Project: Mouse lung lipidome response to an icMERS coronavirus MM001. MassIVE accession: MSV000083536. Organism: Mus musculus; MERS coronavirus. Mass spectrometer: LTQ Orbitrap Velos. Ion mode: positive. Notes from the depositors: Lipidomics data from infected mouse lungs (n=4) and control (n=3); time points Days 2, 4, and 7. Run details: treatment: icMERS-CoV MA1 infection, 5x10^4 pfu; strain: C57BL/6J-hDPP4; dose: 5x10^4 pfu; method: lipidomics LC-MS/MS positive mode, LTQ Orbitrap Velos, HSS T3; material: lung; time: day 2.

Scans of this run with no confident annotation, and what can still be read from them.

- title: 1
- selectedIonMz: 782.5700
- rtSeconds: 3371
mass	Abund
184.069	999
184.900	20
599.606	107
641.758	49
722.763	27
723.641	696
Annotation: Ion formula probably C44H81NO8P+.

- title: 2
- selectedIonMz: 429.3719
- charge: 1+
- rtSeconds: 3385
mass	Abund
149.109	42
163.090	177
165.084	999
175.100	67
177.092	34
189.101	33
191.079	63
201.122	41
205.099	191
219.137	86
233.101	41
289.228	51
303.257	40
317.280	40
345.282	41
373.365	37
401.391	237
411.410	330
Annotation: The ion is C29H49O2+. A better scan would help confirm this. Much of the strong signal is not assigned to this ion.

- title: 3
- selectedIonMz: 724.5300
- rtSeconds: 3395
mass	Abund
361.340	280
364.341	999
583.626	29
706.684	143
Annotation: The ion is C41H75NO7P+. A better scan would help confirm this. Much of the strong signal is not assigned to this ion.

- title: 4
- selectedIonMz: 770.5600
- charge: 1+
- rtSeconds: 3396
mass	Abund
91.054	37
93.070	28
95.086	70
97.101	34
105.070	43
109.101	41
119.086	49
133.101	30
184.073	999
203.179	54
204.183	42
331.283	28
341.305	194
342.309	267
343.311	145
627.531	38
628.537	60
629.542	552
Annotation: Neutral losses: C2H8NO4P to 629.542. Small ions: 95.086 C7H11+.

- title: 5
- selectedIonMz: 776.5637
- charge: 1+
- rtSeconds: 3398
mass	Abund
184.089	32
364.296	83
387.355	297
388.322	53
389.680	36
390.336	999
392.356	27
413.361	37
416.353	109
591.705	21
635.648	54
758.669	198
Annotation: Ion formula probably C45H79NO7P+. Confidence 0.79.
Annotated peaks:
364.296 C19H43NO3P+
388.322 C25H42NO2+
390.336 C25H44NO2+
416.353 C27H46NO2+

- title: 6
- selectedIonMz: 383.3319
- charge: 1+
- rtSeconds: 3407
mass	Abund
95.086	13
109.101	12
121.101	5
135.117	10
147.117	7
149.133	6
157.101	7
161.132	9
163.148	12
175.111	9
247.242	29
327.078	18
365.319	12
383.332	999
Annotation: Small ions: 163.148 C12H19+, 161.132 C12H17+, 157.101 C12H13+, 149.133 C11H17+, 147.117 C11H15+, 121.101 C9H13+, 109.101 C8H13+, 95.086 C7H11+.

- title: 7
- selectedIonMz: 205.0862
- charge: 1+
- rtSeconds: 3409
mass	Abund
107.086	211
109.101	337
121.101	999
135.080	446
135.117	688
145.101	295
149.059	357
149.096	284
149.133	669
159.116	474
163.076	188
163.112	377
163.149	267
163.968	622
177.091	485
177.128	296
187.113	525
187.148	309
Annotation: Neutral losses: CO to 177.091, C2H2O to 163.076. Small ions: 107.086 C8H11+.

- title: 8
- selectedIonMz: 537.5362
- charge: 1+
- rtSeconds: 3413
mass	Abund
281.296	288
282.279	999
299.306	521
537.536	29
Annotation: [M+H]+ of C34H68N2O2; probably N-[2-(hexadecanoylamino)ethyl]hexadecanamide, CCCCCCCCCCCCCCCC(=O)NCCNC(=O)CCCCCCCCCCCCCCC or a near isomer. Class: Fatty Acyls. Confidence 0.73.
Chance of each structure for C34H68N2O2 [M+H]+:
73% N-[2-(hexadecanoylamino)ethyl]hexadecanamide, CCCCCCCCCCCCCCCC(=O)NCCNC(=O)CCCCCCCCCCCCCCC
4% 2-hexyl-N-[2-(2-hexyldecanoylamino)ethyl]decanamide, CCCCCCCCC(CCCCCC)C(=O)NCCNC(=O)C(CCCCCC)CCCCCCCC
23% none of these
Annotated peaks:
281.296 C18H37N2+
282.279 C18H36NO+
299.306 C18H39N2O+
537.536 C34H69N2O2+ precursor

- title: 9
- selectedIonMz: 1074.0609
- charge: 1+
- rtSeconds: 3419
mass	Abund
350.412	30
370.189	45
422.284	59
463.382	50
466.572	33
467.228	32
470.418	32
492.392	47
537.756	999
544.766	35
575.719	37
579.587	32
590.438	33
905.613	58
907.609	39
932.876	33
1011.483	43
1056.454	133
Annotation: Ion formula probably C68H137N4O4+. Another ion of the same compound would help confirm this. Much of the strong signal is not assigned to this ion.

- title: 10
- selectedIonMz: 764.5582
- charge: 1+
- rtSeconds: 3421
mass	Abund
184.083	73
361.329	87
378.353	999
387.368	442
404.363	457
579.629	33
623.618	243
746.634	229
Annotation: Tentatively the lipid PC 36:4 (C44H80NO8P, [M+H-H2O]+). Confidence 0.55.
Annotated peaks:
361.329 C21H45O4+

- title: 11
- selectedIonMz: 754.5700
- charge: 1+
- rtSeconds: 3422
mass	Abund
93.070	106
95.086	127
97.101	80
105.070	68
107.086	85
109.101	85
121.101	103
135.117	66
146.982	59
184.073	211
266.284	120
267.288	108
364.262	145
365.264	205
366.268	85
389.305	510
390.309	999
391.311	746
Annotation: Tentative formulas, best first: C41H82NNaO7P+ (96% of fragment height). Small ions: 135.117 C10H15+, 121.101 C9H13+, 109.101 C8H13+, 107.086 C8H11+, 105.070 C8H9+, 97.101 C7H13+, 95.086 C7H11+, 93.070 C7H9+.

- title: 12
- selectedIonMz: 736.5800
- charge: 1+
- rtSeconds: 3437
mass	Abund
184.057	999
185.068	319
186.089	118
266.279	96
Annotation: Ion formula probably C40H83NO8P+. A better scan would help confirm this.

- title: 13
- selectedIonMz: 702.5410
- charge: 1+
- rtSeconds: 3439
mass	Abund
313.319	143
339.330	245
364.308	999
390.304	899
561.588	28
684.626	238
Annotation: The ion is C39H77NO7P+. A better scan would help confirm this. Much of the strong signal is not assigned to this ion.

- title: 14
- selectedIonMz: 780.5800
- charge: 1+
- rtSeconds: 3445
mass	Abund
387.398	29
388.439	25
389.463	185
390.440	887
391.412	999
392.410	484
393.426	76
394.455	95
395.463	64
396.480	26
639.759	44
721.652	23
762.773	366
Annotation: Ion formula probably C45H81NO7P+. What was isolated is the M+2 isotope of that ion.

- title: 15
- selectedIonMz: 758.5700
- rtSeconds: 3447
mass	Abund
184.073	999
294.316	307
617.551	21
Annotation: Ion formula probably C40H82NNaO8P+. Another ion of the same compound would help confirm this. Confidence 0.54.
Annotated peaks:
294.316 C20H40N+

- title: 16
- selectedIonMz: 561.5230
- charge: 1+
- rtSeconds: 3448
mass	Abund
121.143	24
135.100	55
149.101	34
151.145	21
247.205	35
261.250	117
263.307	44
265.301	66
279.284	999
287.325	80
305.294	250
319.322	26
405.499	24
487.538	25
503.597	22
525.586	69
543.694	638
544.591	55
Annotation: Ion formula probably C37H69O3+. A better scan would help confirm this. Much of the strong signal is not assigned to this ion.

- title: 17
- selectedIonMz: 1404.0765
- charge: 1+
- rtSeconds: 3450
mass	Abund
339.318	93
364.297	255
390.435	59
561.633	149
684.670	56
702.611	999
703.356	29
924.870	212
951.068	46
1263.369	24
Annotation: Ion formula probably C78H153N2O14P2+. Another ion of the same compound would help confirm this. Much of the strong signal is not assigned to this ion.

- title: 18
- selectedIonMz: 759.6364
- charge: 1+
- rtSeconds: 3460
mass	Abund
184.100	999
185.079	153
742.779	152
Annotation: Likely the lipid SM 38:1;O2 (C43H87N2O6P, [M+H]+). Confidence 0.75.

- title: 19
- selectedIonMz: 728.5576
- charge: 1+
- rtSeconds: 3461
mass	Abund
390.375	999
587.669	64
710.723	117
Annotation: Tentatively the lipid PE 36:1 (C41H80NO8P, [M+H-H2O]+). Confidence 0.64.
Annotated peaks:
390.375 C26H48NO+

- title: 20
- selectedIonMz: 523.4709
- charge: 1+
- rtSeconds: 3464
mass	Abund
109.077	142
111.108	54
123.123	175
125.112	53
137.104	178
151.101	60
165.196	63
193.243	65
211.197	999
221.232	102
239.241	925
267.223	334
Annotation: The ion is C33H63O4+. A better scan would help confirm this.

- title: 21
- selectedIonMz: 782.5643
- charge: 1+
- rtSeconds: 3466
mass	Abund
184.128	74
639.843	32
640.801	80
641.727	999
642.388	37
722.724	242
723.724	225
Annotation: Ion formula probably C44H81NO8P+. A better scan would help confirm this. Much of the strong signal is not assigned to this ion.

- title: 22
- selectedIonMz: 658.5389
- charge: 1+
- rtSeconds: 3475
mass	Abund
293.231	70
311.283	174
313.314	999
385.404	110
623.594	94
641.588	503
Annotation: The ion is C41H72NO5+. A better scan would help confirm this. Much of the strong signal is not assigned to this ion.

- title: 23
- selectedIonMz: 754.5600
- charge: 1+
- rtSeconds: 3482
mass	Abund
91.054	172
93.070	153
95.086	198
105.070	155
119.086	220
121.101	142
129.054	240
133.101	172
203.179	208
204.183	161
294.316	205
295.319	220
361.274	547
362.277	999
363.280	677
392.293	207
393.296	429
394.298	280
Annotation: Small ions: 133.101 C10H13+, 121.101 C9H13+, 119.086 C9H11+, 105.070 C8H9+, 95.086 C7H11+, 93.070 C7H9+, 91.054 C7H7+.

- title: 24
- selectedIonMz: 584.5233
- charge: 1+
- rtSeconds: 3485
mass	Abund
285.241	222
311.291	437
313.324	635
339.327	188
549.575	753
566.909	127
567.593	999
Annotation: Ion formula probably C35H70NO5+. Much of the strong signal is not assigned to this ion.

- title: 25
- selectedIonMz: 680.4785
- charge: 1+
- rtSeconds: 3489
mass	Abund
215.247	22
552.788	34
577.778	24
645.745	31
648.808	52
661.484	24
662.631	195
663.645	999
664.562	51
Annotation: The ion is C42H67NO4P+. Another ion of the same compound would help confirm this. Much of the strong signal is not assigned to this ion.
